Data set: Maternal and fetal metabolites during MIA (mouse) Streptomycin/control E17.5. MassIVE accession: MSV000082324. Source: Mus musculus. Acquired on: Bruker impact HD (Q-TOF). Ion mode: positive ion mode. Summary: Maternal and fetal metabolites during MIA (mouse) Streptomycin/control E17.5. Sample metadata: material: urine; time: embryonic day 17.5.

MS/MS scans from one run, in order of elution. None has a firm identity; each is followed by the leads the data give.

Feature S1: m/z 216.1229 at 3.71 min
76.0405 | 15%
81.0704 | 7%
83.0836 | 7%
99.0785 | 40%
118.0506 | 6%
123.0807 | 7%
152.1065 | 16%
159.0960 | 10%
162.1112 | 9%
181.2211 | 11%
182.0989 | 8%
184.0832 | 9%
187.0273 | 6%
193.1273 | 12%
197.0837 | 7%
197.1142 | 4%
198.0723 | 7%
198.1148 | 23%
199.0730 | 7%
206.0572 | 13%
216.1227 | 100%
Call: Ion formula probably C10H18NO4+. The call may need more than this one scan.

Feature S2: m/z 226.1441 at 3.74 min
76.0225 | 5%
76.0390 | 19% <C2H6NO2+>
85.0651 | 20% <C5H9O+>
105.0697 | 7% <C8H9+>
105.1348 | 5%
109.0997 | 31%
121.0636 | 9%
121.0998 | 9%
123.1177 | 28% <C9H15+>
131.0847 | 18% <C10H11+ loss of C2H9NO3>
133.1059 | 8%
143.0857 | 6% <C11H11+ loss of CH9NO3>
149.0965 | 15% <C10H13O+ loss of C2H7NO2>
151.0610 | 6%
151.1124 | 22% <C10H15O+ loss of C2H5NO2>
155.0721 | 11%
163.1100 | 12%
167.1078 | 24% <C10H15O2+ loss of C2H5NO>
180.1062 | 7%
180.1388 | 13% <C11H18NO+ loss of CH2O2>
189.1171 | 5%
191.1075 | 28% <C12H15O2+ loss of H2O + NH3>
192.1114 | 19%
202.0719 | 5%
207.1076 | 7%
209.1138 | 47%
222.9030 | 9%
226.1429 | 100% <precursor>
Call: Composition C12H20NO3+; not identified further.

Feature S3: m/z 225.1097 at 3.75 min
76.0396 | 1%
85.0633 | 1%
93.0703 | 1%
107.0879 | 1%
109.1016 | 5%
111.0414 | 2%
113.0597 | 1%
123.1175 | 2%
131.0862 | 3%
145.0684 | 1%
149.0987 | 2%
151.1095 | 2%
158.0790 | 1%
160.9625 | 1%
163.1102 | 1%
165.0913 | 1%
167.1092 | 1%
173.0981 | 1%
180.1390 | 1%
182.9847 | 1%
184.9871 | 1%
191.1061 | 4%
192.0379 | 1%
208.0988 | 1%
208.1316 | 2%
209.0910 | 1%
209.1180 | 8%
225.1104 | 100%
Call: Ion formula probably C10H18NaO4+.

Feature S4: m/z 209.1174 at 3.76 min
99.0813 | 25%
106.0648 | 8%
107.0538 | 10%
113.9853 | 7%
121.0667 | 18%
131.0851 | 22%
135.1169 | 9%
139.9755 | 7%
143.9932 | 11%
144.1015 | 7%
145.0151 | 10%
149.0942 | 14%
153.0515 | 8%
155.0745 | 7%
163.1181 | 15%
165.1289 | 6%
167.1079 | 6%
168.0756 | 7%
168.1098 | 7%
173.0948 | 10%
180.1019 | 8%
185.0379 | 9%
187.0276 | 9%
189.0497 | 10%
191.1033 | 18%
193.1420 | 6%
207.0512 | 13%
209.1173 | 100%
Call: Composition C12H17O3+; not identified further.

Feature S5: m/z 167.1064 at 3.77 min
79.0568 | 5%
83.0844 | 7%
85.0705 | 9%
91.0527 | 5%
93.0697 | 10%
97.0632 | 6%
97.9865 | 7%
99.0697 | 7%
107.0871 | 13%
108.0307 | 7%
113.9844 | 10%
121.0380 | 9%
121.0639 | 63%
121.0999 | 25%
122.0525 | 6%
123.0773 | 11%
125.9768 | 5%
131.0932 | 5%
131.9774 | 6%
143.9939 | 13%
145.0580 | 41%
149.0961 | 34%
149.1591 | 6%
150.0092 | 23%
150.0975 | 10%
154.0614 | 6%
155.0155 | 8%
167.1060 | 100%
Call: C10H15O2+; most likely C10H14O2 as [M+H]+. No structure assigned.

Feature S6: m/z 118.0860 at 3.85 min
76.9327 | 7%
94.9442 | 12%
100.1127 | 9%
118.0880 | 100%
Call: Composition C5H12NO2+; not identified further. This scan alone may not settle the call.

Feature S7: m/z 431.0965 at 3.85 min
255.0652 | 100% <C15H11O4+>
256.0698 | 16%
257.0794 | 5% <C15H13O4+>
428.1923 | 5%
429.1934 | 7%
431.0961 | 28% <precursor>
Call: C21H19O10+; most likely C21H18O10 as [M+H]+. No structure assigned. This scan alone may not settle the call.
Candidates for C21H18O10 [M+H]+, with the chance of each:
daidzein-7-o-glucuronide, O=C(O)C1OC(Oc2ccc3c(=O)c(-c4ccc(O)cc4)coc3c2)C(O)C(O)C1O: 37%
Daidzein 4'-O-glucuronide, O=C(O)C1OC(Oc2ccc(-c3coc4cc(O)ccc4c3=O)cc2)C(O)C(O)C1O: 4%
none of these: 59%

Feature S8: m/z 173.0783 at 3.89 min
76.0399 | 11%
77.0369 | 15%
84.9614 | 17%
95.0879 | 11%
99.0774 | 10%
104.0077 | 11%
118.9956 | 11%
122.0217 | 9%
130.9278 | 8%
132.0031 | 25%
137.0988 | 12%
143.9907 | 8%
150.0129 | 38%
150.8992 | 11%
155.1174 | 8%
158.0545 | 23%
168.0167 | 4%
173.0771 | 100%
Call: Losses from the precursor: C2H2O3 to 99.0774.

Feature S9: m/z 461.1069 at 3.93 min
229.0886 | 5%
242.0579 | 6%
270.0563 | 15%
285.0745 | 100% <C16H13O5+>
286.0800 | 22%
461.1079 | 27% <precursor>
Call: Ion formula probably C22H21O11+. This scan alone may not settle the call.

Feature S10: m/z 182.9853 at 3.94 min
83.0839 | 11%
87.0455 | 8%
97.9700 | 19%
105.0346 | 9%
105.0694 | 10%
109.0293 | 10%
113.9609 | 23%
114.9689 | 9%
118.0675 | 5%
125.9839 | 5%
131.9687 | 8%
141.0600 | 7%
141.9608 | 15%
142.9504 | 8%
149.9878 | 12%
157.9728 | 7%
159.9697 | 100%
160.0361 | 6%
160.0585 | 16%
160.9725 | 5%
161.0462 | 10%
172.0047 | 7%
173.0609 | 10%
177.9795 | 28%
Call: Likely inorganic or metal-containing ion. This scan alone may not settle the call.

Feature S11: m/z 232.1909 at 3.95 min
81.0716 | 5%
95.0856 | 7% <C7H11+>
98.0978 | 4% <C6H12N+>
121.0661 | 10% <C8H9O+>
132.0914 | 5%
133.1011 | 7% <C10H13+ loss of C2H13NO3>
138.1385 | 5%
141.0216 | 6%
144.0466 | 4%
161.0810 | 4%
163.0037 | 4%
170.0595 | 5%
173.0609 | 3%
175.1120 | 4%
179.1480 | 4%
181.0735 | 4%
191.0720 | 4%
196.1645 | 26%
202.9495 | 7%
203.9731 | 4%
204.9425 | 5%
209.0748 | 4%
214.1806 | 54% <C12H24NO2+ loss of H2O>
215.1457 | 4%
220.0641 | 4%
221.0355 | 5%
229.9959 | 4%
232.1896 | 100% <precursor>
Call: C12H26NO3+; most likely C12H25NO3 as [M+H]+. No structure assigned.

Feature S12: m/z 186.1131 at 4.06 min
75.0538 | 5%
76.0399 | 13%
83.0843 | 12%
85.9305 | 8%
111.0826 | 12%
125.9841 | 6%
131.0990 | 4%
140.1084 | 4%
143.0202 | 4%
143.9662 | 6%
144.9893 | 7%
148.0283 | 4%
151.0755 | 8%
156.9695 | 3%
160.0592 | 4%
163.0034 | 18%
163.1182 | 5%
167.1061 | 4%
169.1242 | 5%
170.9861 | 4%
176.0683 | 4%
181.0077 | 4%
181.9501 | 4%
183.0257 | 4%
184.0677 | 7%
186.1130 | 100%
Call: C9H16NO3+; most likely C9H15NO3 as [M+H]+. No structure assigned.

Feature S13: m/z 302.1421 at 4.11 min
100.9837 | 8%
105.0459 | 6%
107.0483 | 8% <C7H7O+>
117.0702 | 16% <C9H9+>
119.0506 | 6% <C8H7O+>
119.0839 | 19%
129.1035 | 6%
134.1074 | 6%
143.0875 | 16%
161.0951 | 25%
174.1302 | 6% <C9H20NS+>
179.1034 | 8%
189.0893 | 21%
194.1342 | 6%
197.0629 | 6% <C10H13O2S+>
207.1132 | 10%
225.1107 | 13%
237.1964 | 6%
257.0754 | 8%
266.2146 | 8%
267.0932 | 6%
269.1348 | 6%
283.2007 | 9%
284.1516 | 7%
285.1166 | 90% <C14H21O4S+ loss of NH3>
286.1234 | 10%
297.0468 | 6%
302.1443 | 100% <precursor>
Call: Ion formula probably C14H24NO4S+. This scan alone may not settle the call.

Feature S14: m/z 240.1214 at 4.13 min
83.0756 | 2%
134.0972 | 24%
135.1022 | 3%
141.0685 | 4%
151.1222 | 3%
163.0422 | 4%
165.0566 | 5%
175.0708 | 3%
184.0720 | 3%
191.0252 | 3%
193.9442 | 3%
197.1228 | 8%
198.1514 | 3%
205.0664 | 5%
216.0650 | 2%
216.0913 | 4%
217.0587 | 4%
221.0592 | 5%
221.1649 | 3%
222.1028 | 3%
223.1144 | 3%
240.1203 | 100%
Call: Composition C10H19NNaO4+; not identified further. This ion alone may not settle the call.

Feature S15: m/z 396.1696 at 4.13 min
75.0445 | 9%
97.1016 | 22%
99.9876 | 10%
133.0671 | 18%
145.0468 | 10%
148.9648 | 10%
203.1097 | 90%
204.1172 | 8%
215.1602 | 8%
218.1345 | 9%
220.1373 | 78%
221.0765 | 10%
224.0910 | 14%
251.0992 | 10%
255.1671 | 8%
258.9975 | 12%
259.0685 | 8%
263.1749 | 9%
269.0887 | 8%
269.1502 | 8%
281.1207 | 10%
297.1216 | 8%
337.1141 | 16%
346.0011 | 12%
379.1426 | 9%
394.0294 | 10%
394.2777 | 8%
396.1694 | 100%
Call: Losses from the precursor: C6H8O6 to 220.1373.

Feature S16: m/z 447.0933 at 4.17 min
271.0599 | 100% <C15H11O5+>
272.0643 | 15%
273.0763 | 4% <C15H13O5+>
447.0902 | 24% <precursor>
Call: C21H19O11+; most likely C21H18O11 as [M+H]+. No structure assigned.
Candidates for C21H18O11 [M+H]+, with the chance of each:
O=C(O)C1OC(Oc2cc(O)c3c(=O)c(-c4ccc(O)cc4)coc3c2)C(O)C(O)C1O: 16%
none of these: 84%

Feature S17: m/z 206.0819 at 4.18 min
81.0685 | 6%
103.0549 | 6% <C8H7+>
104.0570 | 8%
123.0830 | 9%
128.0245 | 7%
131.0490 | 100% <C9H7O+ loss of C2H5NO2>
132.0551 | 15%
141.0912 | 5%
144.9889 | 6%
147.0541 | 7%
163.0019 | 12%
175.1423 | 5%
181.0149 | 10%
194.0802 | 9%
199.0302 | 6%
206.0813 | 14% <precursor>
Call: Ion formula probably C11H12NO3+. This scan alone may not settle the call.

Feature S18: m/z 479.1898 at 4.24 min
88.0411 | 9%
107.0500 | 10% <C7H7O+>
108.0555 | 10%
121.0633 | 16%
129.0673 | 6%
133.0702 | 12%
147.0792 | 24%
159.0812 | 19% <C11H11O+>
160.0826 | 14%
235.0332 | 7%
241.1490 | 12%
255.1143 | 8%
267.1089 | 7% <C10H19O8+>
267.1391 | 91% <C18H19O2+>
268.1361 | 16%
278.1715 | 6%
285.1484 | 100% <C18H21O3+>
286.1489 | 10%
287.1432 | 7% <C21H19O+>
301.0690 | 15% <C16H13O6+>
302.1983 | 7%
305.0437 | 6%
321.1261 | 10%
330.1681 | 7%
334.6520 | 12%
373.1867 | 10%
375.0397 | 8%
421.1386 | 8%
Call: Composition C24H31O10+; not identified further. This scan alone may not settle the call.

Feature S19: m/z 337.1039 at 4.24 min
122.1145 | 7%
123.1157 | 5%
127.0454 | 8%
137.0212 | 12% <C5H6NaO3+>
157.1032 | 5%
179.9733 | 6%
180.9271 | 5%
182.0712 | 5%
195.0042 | 7%
196.1183 | 8%
200.0744 | 5%
209.0663 | 7%
209.1368 | 6%
227.0705 | 10% <C14H11O3+>
236.0400 | 11%
237.0504 | 13%
250.9423 | 9%
255.0649 | 100%
256.0658 | 20%
257.0660 | 12%
258.0776 | 6%
261.0173 | 7%
266.0576 | 7%
283.1742 | 6%
299.2014 | 5%
335.0246 | 32%
335.2593 | 5%
337.1042 | 36% <precursor>
Call: Ion formula probably C18H18NaO5+. This scan alone may not settle the call.
